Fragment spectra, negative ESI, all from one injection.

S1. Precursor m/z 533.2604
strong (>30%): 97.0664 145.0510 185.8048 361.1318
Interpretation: Tentative composition C25H41O12-. This ion alone may not settle the call. The spectrum may be mixed. Retention 420 s. Collision energy 30.
Assigned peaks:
- 97.0664 C6H9O-
- 145.0510 C6H9O4-

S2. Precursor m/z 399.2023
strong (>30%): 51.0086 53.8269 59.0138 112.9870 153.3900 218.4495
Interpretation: Ion formula C20H31O8-; adduct and structure open. This scan alone may not settle the call. The spectrum may be mixed. Retention 420 s. Collision energy 30.

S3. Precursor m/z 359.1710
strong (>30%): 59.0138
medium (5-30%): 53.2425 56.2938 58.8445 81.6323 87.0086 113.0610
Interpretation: Ion formula C17H27O8-; adduct and structure open. The spectrum may be mixed. Retention 420 s. Collision energy 30.
Assigned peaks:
- 59.0138 C2H3O2-
- 87.0086 C3H3O3-
- 113.0610 C6H9O2-

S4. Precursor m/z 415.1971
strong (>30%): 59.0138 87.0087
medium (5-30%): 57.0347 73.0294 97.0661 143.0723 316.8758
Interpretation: Tentative composition C20H31O9-. The spectrum may be mixed. Retention 421 s. Collision energy 30.
Assigned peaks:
- 57.0347 C3H5O-
- 59.0138 C2H3O2-
- 73.0294 C3H5O2-
- 87.0087 C3H3O3-
- 97.0661 C6H9O-
- 143.0723 C7H11O3-

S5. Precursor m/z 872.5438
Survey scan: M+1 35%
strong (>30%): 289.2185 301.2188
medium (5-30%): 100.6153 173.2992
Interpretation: Probably PC 40:9, C48H78NO8P, as [M+HCOO]-. Retention 421 s. Collision energy 30.

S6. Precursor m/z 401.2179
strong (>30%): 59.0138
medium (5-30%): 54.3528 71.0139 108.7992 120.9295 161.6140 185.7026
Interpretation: Ion formula C20H33O8-; adduct and structure open. The spectrum may be mixed. Retention 421 s. Collision energy 30.
Assigned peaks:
- 59.0138 C2H3O2-
- 71.0139 C3H3O2-

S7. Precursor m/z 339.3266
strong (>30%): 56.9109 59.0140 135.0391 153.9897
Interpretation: Tentative composition C22H43O2-. The spectrum may be mixed. Retention 421 s. Collision energy 30.

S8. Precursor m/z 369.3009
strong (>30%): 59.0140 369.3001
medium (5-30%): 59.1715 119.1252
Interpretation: Ion formula C22H41O4-; adduct and structure open. The spectrum may be mixed. Retention 421 s. Collision energy 30.
Assigned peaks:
- 59.0140 C2H3O2-
- 369.3001 C22H41O4- precursor

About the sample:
Acquired on: Thermo Orbitrap ID-X Tribrid
Sample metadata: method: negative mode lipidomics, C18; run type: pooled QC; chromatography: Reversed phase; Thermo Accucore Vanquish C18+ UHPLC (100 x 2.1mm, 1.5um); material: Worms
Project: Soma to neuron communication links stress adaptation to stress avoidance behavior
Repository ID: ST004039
